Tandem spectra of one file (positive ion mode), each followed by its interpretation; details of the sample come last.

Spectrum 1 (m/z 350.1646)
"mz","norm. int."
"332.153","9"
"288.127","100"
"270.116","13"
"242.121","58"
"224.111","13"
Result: C15H28NO6S+; most likely C15H27NO6S as [M+H]+. No structure assigned. Estimated probability 0.72. It comes off at 6.2 min.
Annotated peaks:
224.111 C12H18NOS+
242.121 C12H20NO2S+
270.116 C13H20NO3S+ (loss of C2H8O3)
288.127 C13H22NO4S+ (loss of C2H6O2)
332.153 C15H26NO5S+ (loss of H2O)

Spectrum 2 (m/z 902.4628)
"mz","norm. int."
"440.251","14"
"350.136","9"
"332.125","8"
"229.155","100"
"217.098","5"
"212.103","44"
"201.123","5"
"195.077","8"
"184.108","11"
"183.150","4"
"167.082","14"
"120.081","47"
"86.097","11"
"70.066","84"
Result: [M+H]+ of C42H63N9O13; a weak lead is CCC(C)C(NC(=O)C1CCCN1C(=O)C(CC(N)=O)NC(=O)C1CCCN1C(=O)C(NC(=O)C(CC(=O)O)NC(=O)C(CO)NC(=O)C(N)Cc1ccccc1)C(C)CC)C(=O)O or something close to it. Class: Peptidomimetics. Estimated probability 0.51. It comes off at 6.1 min.
Annotated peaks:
70.066 C4H8N+
86.097 C5H12N+
120.081 C8H10N+
167.082 C8H11N2O2+
183.150 C10H19N2O+
184.108 C8H14N3O2+
195.077 C9H11N2O3+
201.123 C9H17N2O3+
212.103 C9H14N3O3+
217.098 C12H13N2O2+
229.155 C11H21N2O3+
Candidates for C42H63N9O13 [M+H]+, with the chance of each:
CCC(C)C(NC(=O)C1CCCN1C(=O)C(CC(N)=O)NC(=O)C1CCCN1C(=O)C(NC(=O)C(CC(=O)O)NC(=O)C(CO)NC(=O)C(N)Cc1ccccc1)C(C)CC)C(=O)O (28%)
CCC(C)C(NC(=O)C(CC(=O)O)NC(=O)C(CO)NC(=O)C(N)Cc1ccccc1)C(=O)N1CCCC1C(=O)NC(CC(N)=O)C(=O)N1CCCC1C(=O)NC(CC(C)C)C(=O)O (in silico) (3%)
none of these (69%)

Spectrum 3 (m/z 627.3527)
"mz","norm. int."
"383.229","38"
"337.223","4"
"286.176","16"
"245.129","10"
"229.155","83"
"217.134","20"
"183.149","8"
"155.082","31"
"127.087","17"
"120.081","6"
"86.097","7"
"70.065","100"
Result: [M+H]+ of C32H46N6O7; probably Isoleucine, L-prolyl-phenylalanyl-prolylglycyl-prolyl-, CCC(C)C(NC(=O)C1CCCN1C(=O)CNC(=O)C1CCCN1C(=O)C(Cc1ccccc1)NC(=O)C1CCCN1)C(=O)O or a near isomer. Class: Polypeptides. Estimated probability 0.74. It comes off at 6.0 min.
Annotated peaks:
70.065 C4H8N+
86.097 C5H12N+
120.081 C8H10N+
127.087 C6H11N2O+
155.082 C7H11N2O2+
183.149 C10H19N2O+
217.134 C13H17N2O+
229.155 C11H21N2O3+
245.129 C14H17N2O2+
286.176 C13H24N3O4+
383.229 C18H31N4O5+
Candidates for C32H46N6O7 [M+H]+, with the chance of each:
Isoleucine, L-prolyl-phenylalanyl-prolylglycyl-prolyl-, CCC(C)C(NC(=O)C1CCCN1C(=O)CNC(=O)C1CCCN1C(=O)C(Cc1ccccc1)NC(=O)C1CCCN1)C(=O)O (74%)
none of these (26%)

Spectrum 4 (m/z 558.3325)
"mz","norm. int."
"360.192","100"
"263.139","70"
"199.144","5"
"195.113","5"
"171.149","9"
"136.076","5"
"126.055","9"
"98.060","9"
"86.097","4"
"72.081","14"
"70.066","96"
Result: [M+H]+ of C29H43N5O6; probably CC(C)C(N)C(=O)NC(C(=O)N1CCCC1C(=O)N1CCCC1C(=O)NC(Cc1ccccc1)C(=O)O)C(C)C or a near isomer. Class: Polypeptides. Estimated probability 0.77. It comes off at 5.9 min.
Annotated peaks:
70.066 C4H8N+
72.081 C4H10N+
86.097 C5H12N+
98.060 C5H8NO+
126.055 C6H8NO2+
136.076 C8H10NO+
171.149 C9H19N2O+
195.113 C10H15N2O2+
199.144 C10H19N2O2+
263.139 C14H19N2O3+
360.192 C19H26N3O4+
Candidates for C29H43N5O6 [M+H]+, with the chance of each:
CC(C)C(N)C(=O)NC(C(=O)N1CCCC1C(=O)N1CCCC1C(=O)NC(Cc1ccccc1)C(=O)O)C(C)C (77%)
none of these (23%)

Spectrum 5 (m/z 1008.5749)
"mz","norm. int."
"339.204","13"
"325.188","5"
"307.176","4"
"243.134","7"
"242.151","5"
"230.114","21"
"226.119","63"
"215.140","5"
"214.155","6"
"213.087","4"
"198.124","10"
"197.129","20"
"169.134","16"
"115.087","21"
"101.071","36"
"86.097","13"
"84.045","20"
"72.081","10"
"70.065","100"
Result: Best ion formula, uncertain: C46H78N11O14+. Estimated probability 0.89. It comes off at 6.0 min.
Annotated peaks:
70.065 C4H8N+
72.081 C4H10N+
84.045 C4H6NO+
86.097 C5H12N+
101.071 C4H9N2O+
115.087 C5H11N2O+
169.134 C9H17N2O+
197.129 C10H17N2O2+
198.124 C9H16N3O2+
213.087 C9H13N2O4+
214.155 C10H20N3O2+
215.140 C10H19N2O3+
226.119 C10H16N3O3+
230.114 C9H16N3O4+
242.151 C11H20N3O3+
243.134 C11H19N2O4+

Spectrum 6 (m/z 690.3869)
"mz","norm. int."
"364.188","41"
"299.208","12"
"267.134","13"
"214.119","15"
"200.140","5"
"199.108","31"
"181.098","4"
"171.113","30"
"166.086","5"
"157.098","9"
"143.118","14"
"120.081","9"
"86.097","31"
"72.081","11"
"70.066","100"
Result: Fragments with one fitting formula: 171.113 C8H15N2O2+, 157.098 C7H13N2O2+, 143.118 C7H15N2O+, 120.081 C8H10N+, 86.097 C5H12N+, 72.081 C4H10N+, 70.066 C4H8N+. Often a marker: 86.097 (leucine or isoleucine immonium), 70.066 (proline immonium); isomers are possible. It comes off at 6.2 min.

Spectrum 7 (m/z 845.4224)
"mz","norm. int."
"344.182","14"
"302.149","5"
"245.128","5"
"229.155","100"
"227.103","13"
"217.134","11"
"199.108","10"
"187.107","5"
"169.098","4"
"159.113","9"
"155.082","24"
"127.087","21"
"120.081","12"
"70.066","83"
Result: Best ion formula, uncertain: C46H58N6NaO8+. Another ion of the same compound would help confirm this. Estimated probability 0.60. It comes off at 6.1 min.
Annotated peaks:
70.066 C4H8N+
120.081 C8H10N+
127.087 C6H11N2O+
155.082 C7H11N2O2+
159.113 C7H15N2O2+
169.098 C8H13N2O2+
199.108 C9H15N2O3+
217.134 C13H17N2O+
229.155 C11H21N2O3+
245.128 C14H17N2O2+
344.182 C15H26N3O6+

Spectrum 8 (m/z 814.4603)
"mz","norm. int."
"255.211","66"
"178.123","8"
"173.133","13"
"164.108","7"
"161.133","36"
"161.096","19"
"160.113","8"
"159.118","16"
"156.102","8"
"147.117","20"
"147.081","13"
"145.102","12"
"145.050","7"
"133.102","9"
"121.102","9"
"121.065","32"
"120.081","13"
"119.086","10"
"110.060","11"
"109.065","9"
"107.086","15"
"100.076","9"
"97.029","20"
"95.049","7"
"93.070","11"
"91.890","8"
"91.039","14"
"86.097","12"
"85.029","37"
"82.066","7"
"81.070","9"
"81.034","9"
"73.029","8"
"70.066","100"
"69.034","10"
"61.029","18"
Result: C41H68NO15+; most likely C41H67NO15 as [M+H]+. No structure assigned. Class: Steroids and steroid derivatives. Estimated probability 0.71. It comes off at 6.2 min.
Annotated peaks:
61.029 C2H5O2+
69.034 C4H5O+
70.066 C4H8N+
73.029 C3H5O2+
81.034 C5H5O+
81.070 C6H9+
82.066 C5H8N+
85.029 C4H5O2+
86.097 C5H12N+
91.039 C3H7O3+
93.070 C7H9+
95.049 C6H7O+
97.029 C5H5O2+
100.076 C5H10NO+
107.086 C8H11+
109.065 C7H9O+
110.060 C6H8NO+
119.086 C9H11+
120.081 C8H10N+
121.065 C8H9O+
121.102 C9H13+
133.102 C10H13+
145.050 C6H9O4+
145.102 C11H13+
147.081 C10H11O+
147.117 C11H15+
156.102 C8H14NO2+
159.118 C12H15+
160.113 C11H14N+
161.096 C11H13O+
161.133 C12H17+
164.108 C10H14NO+
173.133 C13H17+
178.123 C11H16NO+
255.211 C19H27+

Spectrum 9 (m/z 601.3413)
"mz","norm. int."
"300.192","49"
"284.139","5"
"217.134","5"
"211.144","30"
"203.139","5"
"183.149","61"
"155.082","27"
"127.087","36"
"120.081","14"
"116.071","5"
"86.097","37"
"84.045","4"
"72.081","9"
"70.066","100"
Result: Fragments with one fitting formula: 155.082 C7H11N2O2+, 127.087 C6H11N2O+, 120.081 C8H10N+, 116.071 C5H10NO2+, 86.097 C5H12N+, 72.081 C4H10N+, 70.066 C4H8N+. Often a marker: 86.097 (leucine or isoleucine immonium), 70.066 (proline immonium); isomers are possible. Formula candidates: C23H49N6O12+ (100% of fragment height). It comes off at 5.9 min.

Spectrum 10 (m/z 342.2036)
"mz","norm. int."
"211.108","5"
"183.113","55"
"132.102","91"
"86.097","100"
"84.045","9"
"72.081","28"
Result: C16H28N3O5+; most likely C16H27N3O5 as [M+H]+. No structure assigned. Class: Carboxylic acids and derivatives. Estimated probability 0.83. It comes off at 6.0 min.
Annotated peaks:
72.081 C4H10N+
84.045 C4H6NO+
86.097 C5H12N+
132.102 C6H14NO2+
183.113 C9H15N2O2+
211.108 C10H15N2O3+
Candidates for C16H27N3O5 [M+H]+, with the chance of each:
CC(C)CC(NC(=O)C(NC(=O)C1CCC(=O)N1)C(C)C)C(=O)O (in silico) (9%)
CCC(C)C(NC(=O)C(NC(=O)C1CCC(=O)N1)C(C)C)C(=O)O (in silico) (4%)
none of these (87%)

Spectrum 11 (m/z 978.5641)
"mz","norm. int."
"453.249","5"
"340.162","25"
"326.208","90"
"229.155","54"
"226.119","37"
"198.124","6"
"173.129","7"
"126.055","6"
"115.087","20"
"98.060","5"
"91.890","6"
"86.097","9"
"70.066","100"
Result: Best ion formula, uncertain: C45H76N11O13+. Estimated probability 0.59. It comes off at 6.2 min.
Annotated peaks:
70.066 C4H8N+
86.097 C5H12N+
98.060 C5H8NO+
115.087 C5H11N2O+
126.055 C6H8NO2+
173.129 C8H17N2O2+
198.124 C9H16N3O2+
226.119 C10H16N3O3+
229.155 C11H21N2O3+

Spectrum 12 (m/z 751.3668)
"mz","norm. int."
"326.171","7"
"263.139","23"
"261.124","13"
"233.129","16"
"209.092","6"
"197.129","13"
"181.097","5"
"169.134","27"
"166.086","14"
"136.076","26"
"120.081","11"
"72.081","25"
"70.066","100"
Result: [M+H]+ of C38H50N6O10; a weak lead is CC(C)C(NC(=O)C1CCCN1C(=O)C(N)Cc1ccc(O)cc1)C(=O)NC(CCC(=O)O)C(=O)N1CCCC1C(=O)NC(Cc1ccccc1)C(=O)O or something close to it. Class: Carboxylic acids and derivatives. Estimated probability 0.63. It comes off at 6.0 min.
Annotated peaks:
70.066 C4H8N+
72.081 C4H10N+
120.081 C8H10N+
136.076 C8H10NO+
166.086 C9H12NO2+
169.134 C9H17N2O+
181.097 C9H13N2O2+
197.129 C10H17N2O2+
209.092 C10H13N2O3+
233.129 C13H17N2O2+
261.124 C14H17N2O3+
263.139 C14H19N2O3+
326.171 C15H24N3O5+
Candidates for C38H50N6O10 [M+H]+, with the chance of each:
CC(C)C(NC(=O)C1CCCN1C(=O)C(N)Cc1ccc(O)cc1)C(=O)NC(CCC(=O)O)C(=O)N1CCCC1C(=O)NC(Cc1ccccc1)C(=O)O (63%)
none of these (37%)

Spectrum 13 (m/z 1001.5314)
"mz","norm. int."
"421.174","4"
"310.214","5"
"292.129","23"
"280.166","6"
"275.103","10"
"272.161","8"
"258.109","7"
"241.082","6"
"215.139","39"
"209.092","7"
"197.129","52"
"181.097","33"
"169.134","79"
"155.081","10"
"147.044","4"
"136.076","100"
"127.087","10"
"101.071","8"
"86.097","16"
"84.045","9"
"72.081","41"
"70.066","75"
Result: [M+H]+ of C47H72N10O14; probably CC(C)CC(NC(=O)C(NC(=O)C1CCCN1C(=O)C(CCC(=O)O)NC(=O)C(CCC(N)=O)NC(=O)C(N)Cc1ccc(O)cc1)C(C)C)C(=O)NCC(=O)N1CCCC1C(=O)NC(C(=O)O)C(C)C or a near isomer. Class: Carboxylic acids and derivatives. Estimated probability 0.74. It comes off at 5.9 min.
Annotated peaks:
70.066 C4H8N+
72.081 C4H10N+
84.045 C4H6NO+
86.097 C5H12N+
101.071 C4H9N2O+
127.087 C6H11N2O+
136.076 C8H10NO+
147.044 C9H7O2+
155.081 C7H11N2O2+
169.134 C9H17N2O+
181.097 C9H13N2O2+
197.129 C10H17N2O2+
209.092 C10H13N2O3+
215.139 C10H19N2O3+
241.082 C10H13N2O5+
258.109 C10H16N3O5+
272.161 C12H22N3O4+
280.166 C14H22N3O3+
292.129 C14H18N3O4+
310.214 C16H28N3O3+
Candidates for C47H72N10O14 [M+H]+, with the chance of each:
CC(C)CC(NC(=O)C(NC(=O)C1CCCN1C(=O)C(CCC(=O)O)NC(=O)C(CCC(N)=O)NC(=O)C(N)Cc1ccc(O)cc1)C(C)C)C(=O)NCC(=O)N1CCCC1C(=O)NC(C(=O)O)C(C)C (74%)
none of these (26%)

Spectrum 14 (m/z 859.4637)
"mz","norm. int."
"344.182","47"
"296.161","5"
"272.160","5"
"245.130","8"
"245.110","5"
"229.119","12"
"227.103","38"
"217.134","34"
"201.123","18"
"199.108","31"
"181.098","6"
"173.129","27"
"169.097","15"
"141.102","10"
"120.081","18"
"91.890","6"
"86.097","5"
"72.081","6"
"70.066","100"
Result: Fragments with one fitting formula: 173.129 C8H17N2O2+, 169.097 C8H13N2O2+, 141.102 C7H13N2O+, 120.081 C8H10N+, 72.081 C4H10N+, 70.066 C4H8N+. Often a marker: 120.081 (phenylalanine immonium), 70.066 (proline immonium); isomers are possible. It comes off at 6.2 min.

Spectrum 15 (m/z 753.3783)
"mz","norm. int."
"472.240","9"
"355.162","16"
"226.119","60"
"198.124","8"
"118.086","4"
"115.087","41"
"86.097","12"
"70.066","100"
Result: C33H53N8O12+; most likely C33H52N8O12 as [M+H]+. No structure assigned. Class: Polypeptides. Estimated probability 0.78. It comes off at 6.1 min.
Annotated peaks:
70.066 C4H8N+
86.097 C5H12N+
115.087 C5H11N2O+
118.086 C5H12NO2+
198.124 C9H16N3O2+
226.119 C10H16N3O3+
Candidates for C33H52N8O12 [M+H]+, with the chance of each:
CC(C)CC(NC(=O)CNC(=O)C1CCC(=O)N1)C(=O)N1CCCC1C(=O)NC(CCC(N)=O)C(=O)NC(CCC(=O)O)C(=O)NC(C(=O)O)C(C)C (in silico) (6%)
CCC(C)C(NC(=O)CNC(=O)C1CCC(=O)N1)C(=O)N1CCCC1C(=O)NC(CCC(N)=O)C(=O)NC(CCC(=O)O)C(=O)NC(C(=O)O)C(C)C (in silico) (4%)
none of these (90%)

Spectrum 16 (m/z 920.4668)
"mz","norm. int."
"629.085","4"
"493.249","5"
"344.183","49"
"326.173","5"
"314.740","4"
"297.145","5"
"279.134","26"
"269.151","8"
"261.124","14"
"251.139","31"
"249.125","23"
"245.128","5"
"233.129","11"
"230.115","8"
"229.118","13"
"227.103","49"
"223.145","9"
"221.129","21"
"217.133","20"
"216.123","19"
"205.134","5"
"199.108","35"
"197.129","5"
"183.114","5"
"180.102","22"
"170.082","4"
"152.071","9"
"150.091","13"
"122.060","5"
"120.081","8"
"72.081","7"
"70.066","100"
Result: Fragments with one fitting formula: 152.071 C8H10NO2+, 150.091 C9H12NO+, 120.081 C8H10N+, 72.081 C4H10N+, 70.066 C4H8N+. Often a marker: 70.066 (proline immonium); isomers are possible. It comes off at 6.0 min.

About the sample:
Source given for the study: 818|Bacteroides thetaiotaomicron
Instrument: Q Exactive
This injection: time: 72 h; medium: PSB; extract: C18 SPE, methanol-water (1:1); method: C18 reverse phase, positive mode, Q Exactive; treatment: Pickles extract
Dataset: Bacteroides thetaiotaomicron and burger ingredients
